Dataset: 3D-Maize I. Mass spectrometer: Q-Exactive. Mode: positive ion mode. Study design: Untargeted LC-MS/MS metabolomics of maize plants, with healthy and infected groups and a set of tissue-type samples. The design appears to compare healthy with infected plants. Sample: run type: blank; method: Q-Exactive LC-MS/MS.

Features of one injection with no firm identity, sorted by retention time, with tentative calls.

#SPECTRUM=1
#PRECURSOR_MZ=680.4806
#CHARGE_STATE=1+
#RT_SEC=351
Masse 327.0777 Int. 13 "C18H16O4P+"
Masse 383.1404 Int. 34 "C22H24O4P+"
Masse 384.1441 Int. 8
Masse 439.2031 Int. 61 "C26H32O4P+"
Masse 440.2063 Int. 20
Masse 495.2655 Int. 100 "C30H40O4P+"
Masse 496.2690 Int. 40
Masse 497.2718 Int. 4
Masse 551.3282 Int. 45 "C34H48O4P+"
Masse 552.3317 Int. 21
Masse 607.3907 Int. 46 "C38H56O4P+ (C4H11N lost)"
Masse 608.3941 Int. 22
Masse 663.4531 Int. 26 "C42H64O4P+ (NH3 lost)"
Masse 664.4564 Int. 17
-> Likely Tris(2,4-di-tert-butylphenyl)phosphate, CC(C)(C)c1ccc(OP(=O)(Oc2ccc(C(C)(C)C)cc2C(C)(C)C)Oc2ccc(C(C)(C)C)cc2C(C)(C)C)c(C(C)(C)C)c1 (C42H63O4P, [M+NH4]+). (p = 0.86).
Structure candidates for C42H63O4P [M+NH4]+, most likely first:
- 86% Tris(2,4-di-tert-butylphenyl)phosphate, CC(C)(C)c1ccc(OP(=O)(Oc2ccc(C(C)(C)C)cc2C(C)(C)C)Oc2ccc(C(C)(C)C)cc2C(C)(C)C)c(C(C)(C)C)c1
- 14% none of these

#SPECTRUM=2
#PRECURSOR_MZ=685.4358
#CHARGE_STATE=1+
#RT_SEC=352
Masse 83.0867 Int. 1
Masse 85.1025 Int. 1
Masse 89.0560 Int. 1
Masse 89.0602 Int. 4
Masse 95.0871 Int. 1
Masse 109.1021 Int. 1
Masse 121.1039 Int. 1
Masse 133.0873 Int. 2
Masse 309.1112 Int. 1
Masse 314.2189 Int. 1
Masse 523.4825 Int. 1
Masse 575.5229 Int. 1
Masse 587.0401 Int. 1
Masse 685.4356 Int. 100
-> Ion formula C42H63NaO4P+; adduct and structure open. This ion alone may not settle the call.

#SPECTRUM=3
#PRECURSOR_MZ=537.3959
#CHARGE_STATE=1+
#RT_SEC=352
Masse 85.0775 Int. 8
Masse 87.0930 Int. 3
Masse 89.0608 Int. 3
Masse 95.0866 Int. 6 "C7H11+"
Masse 109.1024 Int. 3 "C8H13+"
Masse 133.0870 Int. 4
Masse 283.2627 Int. 31 "C18H35O2+"
Masse 284.2684 Int. 2
Masse 324.2996 Int. 2
Masse 413.3238 Int. 14
Masse 457.3583 Int. 7
Masse 459.8194 Int. 2
Masse 503.2598 Int. 2
Masse 537.3961 Int. 100 "C35H53O4+ precursor"
-> Ion formula probably C35H53O4+. This scan alone may not settle the call. (p = 0.60)

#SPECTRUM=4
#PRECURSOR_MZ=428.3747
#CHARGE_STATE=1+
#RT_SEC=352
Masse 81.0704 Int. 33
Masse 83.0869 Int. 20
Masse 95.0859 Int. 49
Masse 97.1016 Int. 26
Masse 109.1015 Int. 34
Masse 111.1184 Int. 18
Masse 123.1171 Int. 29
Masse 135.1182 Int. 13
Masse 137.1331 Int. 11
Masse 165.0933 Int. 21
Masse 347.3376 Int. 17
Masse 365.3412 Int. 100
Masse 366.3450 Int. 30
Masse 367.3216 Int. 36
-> Candidate ion formulas, none certain: C25H50NO4+ 0.56. Under C25H50NO4+: peaks explained: 367.3216 C23H43O3+, 365.3412 C24H45O2+, 137.1331 C10H17+, 135.1182 C10H15+, 123.1171 C9H15+, 109.1015 C8H13+, 97.1016 C7H13+, 95.0859 C7H11+, 81.0704 C6H9+.

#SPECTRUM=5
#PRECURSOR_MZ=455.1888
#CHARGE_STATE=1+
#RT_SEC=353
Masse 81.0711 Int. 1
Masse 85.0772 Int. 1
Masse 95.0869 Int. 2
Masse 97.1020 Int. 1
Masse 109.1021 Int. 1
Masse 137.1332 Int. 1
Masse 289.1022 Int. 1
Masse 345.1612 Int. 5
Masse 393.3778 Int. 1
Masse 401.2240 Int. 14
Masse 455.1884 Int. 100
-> Ion formula C20H32NaO10+; adduct and structure open. This ion alone may not settle the call.

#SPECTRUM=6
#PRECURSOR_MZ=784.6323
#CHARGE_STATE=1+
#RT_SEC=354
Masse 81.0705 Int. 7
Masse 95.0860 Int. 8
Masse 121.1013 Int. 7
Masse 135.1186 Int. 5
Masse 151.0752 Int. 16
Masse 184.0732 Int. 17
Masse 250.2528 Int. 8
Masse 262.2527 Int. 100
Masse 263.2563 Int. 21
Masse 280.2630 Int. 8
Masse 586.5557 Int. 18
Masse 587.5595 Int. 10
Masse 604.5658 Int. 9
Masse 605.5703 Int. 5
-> By mass alone: 121.1013 C9H13+, 95.0860 C7H11+, 81.0705 C6H9+.

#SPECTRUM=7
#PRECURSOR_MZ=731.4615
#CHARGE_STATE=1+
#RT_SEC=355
Masse 81.0710 Int. 13 "C6H9+"
Masse 83.0868 Int. 7 "C6H11+"
Masse 95.0869 Int. 23 "C7H11+"
Masse 109.1027 Int. 12
Masse 121.1023 Int. 8 "C9H13+"
Masse 134.9818 Int. 100 "CH5NaO4P+"
Masse 495.2746 Int. 8
Masse 575.5134 Int. 7
Masse 597.4935 Int. 8 "C39H65O4+"
Masse 598.4925 Int. 8
Masse 619.4675 Int. 83
Masse 620.4698 Int. 56
Masse 621.4954 Int. 9
Masse 731.4617 Int. 40 "C40H69NaO8P+ precursor"
-> Ion C40H69NaO8P+, likely [M+Na]+ of C40H69O8P; structure open. (p = 0.88).
Structure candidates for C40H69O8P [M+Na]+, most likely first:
- 30% CCC=CCC=CCC=CCCCCCCCC(=O)OC(COC(=O)CCCCCCCC=CCC=CCCCCC)COP(=O)(O)OC
- 11% CCC=CCC=CCC=CCCCCCCCCCC(=O)OC(COC(=O)CCCCCCCC=CCC=CCCC)COP(=O)(O)OC
- 5% CCC=CCC=CCC=CCC=CCCCCCCCCC(=O)OC(COC(=O)CCCCCCCC=CCCCC)COP(=O)(O)OC
- 5% CCC=CCC=CCC=CCCCCCC(=O)OC(COC(=O)CCCCCCCCCC=CCC=CCCCCC)COP(=O)(O)OC
- 49% none of these

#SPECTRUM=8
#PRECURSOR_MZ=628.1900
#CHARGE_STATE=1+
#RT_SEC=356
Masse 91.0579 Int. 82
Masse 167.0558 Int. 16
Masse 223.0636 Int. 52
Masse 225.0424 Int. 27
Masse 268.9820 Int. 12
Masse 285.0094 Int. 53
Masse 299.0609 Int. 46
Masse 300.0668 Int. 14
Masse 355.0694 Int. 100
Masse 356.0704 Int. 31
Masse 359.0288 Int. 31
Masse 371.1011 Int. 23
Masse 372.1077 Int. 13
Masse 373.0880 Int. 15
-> Reads as siloxane background ion. (p = 0.95)
